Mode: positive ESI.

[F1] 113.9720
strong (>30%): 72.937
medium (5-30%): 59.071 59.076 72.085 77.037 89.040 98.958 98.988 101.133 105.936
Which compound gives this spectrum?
Reads as inorganic or metal-containing ion. This scan alone may not settle the call. Confidence 0.78. Observed at 1.8 min.

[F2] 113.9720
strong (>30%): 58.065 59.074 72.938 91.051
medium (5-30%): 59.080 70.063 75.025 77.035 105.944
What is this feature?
Reads as inorganic or metal-containing ion. This scan alone may not settle the call. Confidence 0.78. Observed at 1.9 min.

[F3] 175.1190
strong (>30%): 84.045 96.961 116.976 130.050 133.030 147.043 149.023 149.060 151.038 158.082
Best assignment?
Tentative composition C6H15N4O2+. This spectrum alone may not be enough to confirm it. Much of the strong signal is not assigned to this ion. Observed at 2.0 min.

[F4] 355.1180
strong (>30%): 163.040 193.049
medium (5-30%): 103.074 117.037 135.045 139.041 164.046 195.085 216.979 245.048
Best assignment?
Ion C20H19O6+, likely [M+H]+ of C20H18O6; structure open. Class: Cinnamic acids and derivatives. This scan alone may not settle the call. Confidence 0.91. Observed at 2.0 min.
Structure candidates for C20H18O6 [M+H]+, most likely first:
0.36 COc1cc(C=CC(=O)CC(=O)C=Cc2ccc(O)c(O)c2)ccc1O
0.64 none of these

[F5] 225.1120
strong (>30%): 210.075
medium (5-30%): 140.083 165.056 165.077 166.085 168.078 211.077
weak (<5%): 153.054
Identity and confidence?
Tentative composition C12H17O4+. This scan alone may not settle the call. Observed at 3.1 min.

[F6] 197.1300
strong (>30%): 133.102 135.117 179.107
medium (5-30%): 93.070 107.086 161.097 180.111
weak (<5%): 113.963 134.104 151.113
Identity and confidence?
Assigned ions: 107.086 C8H11+, 93.070 C7H9+. Tentative composition C10H17N2O2+. Observed at 3.3 min.

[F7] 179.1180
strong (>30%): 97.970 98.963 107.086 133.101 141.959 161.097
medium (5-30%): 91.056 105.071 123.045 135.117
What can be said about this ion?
Composition C10H15N2O+; not identified further. Observed at 3.3 min.

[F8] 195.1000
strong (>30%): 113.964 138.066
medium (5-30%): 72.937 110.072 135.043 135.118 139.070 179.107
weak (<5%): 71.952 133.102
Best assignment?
Tentative composition C11H15O3+. This scan alone may not settle the call. Confidence 0.52. Observed at 3.4 min.

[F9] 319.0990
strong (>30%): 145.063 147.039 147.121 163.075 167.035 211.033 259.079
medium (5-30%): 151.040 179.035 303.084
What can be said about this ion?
Tentative composition C20H15O4+. This scan alone may not settle the call. Observed at 3.6 min.

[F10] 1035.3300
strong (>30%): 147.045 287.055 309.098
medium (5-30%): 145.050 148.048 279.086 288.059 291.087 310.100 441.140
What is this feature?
Assigned ions: 309.098 C15H17O7+, 287.055 C15H11O6+, 147.045 C9H7O2+. Tentative composition C48H59O25+. Confidence 0.65. Observed at 3.7 min.

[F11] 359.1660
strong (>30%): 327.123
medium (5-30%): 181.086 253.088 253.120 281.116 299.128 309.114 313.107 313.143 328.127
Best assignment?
Reads as metal adduct ion. Confidence 0.54. Observed at 3.9 min.

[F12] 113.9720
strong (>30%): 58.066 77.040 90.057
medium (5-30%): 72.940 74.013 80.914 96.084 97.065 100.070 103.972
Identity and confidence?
Reads as inorganic or metal-containing ion. This scan alone may not settle the call. Confidence 0.78. Observed at 4.0 min.

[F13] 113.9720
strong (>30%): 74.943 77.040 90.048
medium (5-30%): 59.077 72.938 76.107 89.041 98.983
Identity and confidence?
Reads as inorganic or metal-containing ion. This scan alone may not settle the call. Confidence 0.77. Observed at 4.1 min.

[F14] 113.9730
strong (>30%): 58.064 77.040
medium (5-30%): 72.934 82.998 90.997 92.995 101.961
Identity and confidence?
Reads as inorganic or metal-containing ion. This scan alone may not settle the call. Confidence 0.58. Observed at 4.2 min.

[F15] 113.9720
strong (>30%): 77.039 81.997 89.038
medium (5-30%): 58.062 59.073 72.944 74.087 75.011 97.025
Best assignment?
Reads as inorganic or metal-containing ion. This scan alone may not settle the call. Confidence 0.78. Observed at 4.2 min.

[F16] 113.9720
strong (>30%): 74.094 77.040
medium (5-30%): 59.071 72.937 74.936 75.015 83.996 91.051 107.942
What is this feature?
Reads as inorganic or metal-containing ion. This scan alone may not settle the call. Confidence 0.77. Observed at 4.4 min.

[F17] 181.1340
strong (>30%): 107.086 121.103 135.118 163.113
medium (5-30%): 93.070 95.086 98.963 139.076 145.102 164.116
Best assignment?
Tentative composition C10H17N2O+. Another ion of the same compound would help confirm this. Observed at 5.2 min.

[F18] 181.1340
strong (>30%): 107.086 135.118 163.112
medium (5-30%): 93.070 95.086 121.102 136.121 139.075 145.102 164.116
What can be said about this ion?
Tentative composition C10H17N2O+. Another ion of the same compound would help confirm this. Observed at 5.2 min.

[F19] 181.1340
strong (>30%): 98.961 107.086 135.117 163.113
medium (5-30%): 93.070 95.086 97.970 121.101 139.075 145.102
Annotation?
Tentative composition C10H17N2O+. Another ion of the same compound would help confirm this. Observed at 5.2 min.

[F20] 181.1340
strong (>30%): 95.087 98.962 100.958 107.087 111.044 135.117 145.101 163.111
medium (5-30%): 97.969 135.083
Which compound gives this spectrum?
Tentative composition C10H17N2O+. Another ion of the same compound would help confirm this. Observed at 5.3 min.

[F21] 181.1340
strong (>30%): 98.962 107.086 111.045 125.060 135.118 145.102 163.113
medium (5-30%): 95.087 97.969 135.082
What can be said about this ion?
Tentative composition C10H17N2O+. Another ion of the same compound would help confirm this. Observed at 5.3 min.

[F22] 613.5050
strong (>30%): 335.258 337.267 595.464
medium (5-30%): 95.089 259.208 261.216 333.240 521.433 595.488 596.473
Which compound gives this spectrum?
Tentative composition C36H69O7+. This scan alone may not settle the call. Observed at 6.7 min.

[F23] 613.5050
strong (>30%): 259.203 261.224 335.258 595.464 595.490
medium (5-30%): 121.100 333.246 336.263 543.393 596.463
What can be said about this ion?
Tentative composition C36H69O7+. This scan alone may not settle the call. Observed at 6.9 min.

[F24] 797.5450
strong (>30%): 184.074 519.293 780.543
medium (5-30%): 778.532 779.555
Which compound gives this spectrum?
Tentative composition C41H79N2NaO9P+. Another ion of the same compound would help confirm this. Confidence 0.51. Observed at 7.9 min.

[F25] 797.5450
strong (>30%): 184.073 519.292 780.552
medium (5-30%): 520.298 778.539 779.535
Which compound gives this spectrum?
Tentative composition C41H79N2NaO9P+. Another ion of the same compound would help confirm this. Observed at 7.9 min.

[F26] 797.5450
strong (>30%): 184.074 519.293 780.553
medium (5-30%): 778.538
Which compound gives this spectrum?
Tentative composition C41H79N2NaO9P+. Another ion of the same compound would help confirm this. Observed at 8.0 min.

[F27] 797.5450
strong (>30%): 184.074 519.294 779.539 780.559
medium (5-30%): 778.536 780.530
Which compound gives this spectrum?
Tentative composition C41H79N2NaO9P+. Another ion of the same compound would help confirm this. Observed at 8.0 min.

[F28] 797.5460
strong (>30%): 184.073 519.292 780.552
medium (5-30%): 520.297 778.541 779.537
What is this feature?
Tentative composition C41H79N2NaO9P+. Another ion of the same compound would help confirm this. Confidence 0.63. Observed at 8.0 min.

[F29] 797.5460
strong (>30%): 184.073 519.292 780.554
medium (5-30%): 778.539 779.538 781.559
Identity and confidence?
Tentative composition C41H79N2NaO9P+. Another ion of the same compound would help confirm this. Observed at 8.1 min.

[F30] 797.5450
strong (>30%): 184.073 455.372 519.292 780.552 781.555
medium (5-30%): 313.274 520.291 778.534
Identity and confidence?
Tentative composition C41H79N2NaO9P+. Another ion of the same compound would help confirm this. Confidence 0.75. Observed at 8.1 min.

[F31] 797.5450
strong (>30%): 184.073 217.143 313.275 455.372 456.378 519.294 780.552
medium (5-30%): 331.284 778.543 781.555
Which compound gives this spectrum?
Tentative composition C41H79N2NaO9P+. Another ion of the same compound would help confirm this. Confidence 0.65. Observed at 8.1 min.

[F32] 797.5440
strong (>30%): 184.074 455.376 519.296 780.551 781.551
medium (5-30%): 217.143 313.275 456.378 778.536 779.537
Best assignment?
Tentative composition C41H79N2NaO9P+. Another ion of the same compound would help confirm this. Confidence 0.73. Observed at 8.1 min.

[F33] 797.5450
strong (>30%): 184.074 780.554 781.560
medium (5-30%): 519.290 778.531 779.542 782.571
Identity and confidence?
Tentative composition C41H79N2NaO9P+. Another ion of the same compound would help confirm this. Observed at 8.2 min.

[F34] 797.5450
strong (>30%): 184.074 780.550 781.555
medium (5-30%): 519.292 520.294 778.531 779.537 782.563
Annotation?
Tentative composition C41H79N2NaO9P+. Another ion of the same compound would help confirm this. Observed at 8.2 min.

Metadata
Source: Camellia sinensis
Study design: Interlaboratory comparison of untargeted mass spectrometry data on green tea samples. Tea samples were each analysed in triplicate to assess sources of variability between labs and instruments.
Material: green tea
Study: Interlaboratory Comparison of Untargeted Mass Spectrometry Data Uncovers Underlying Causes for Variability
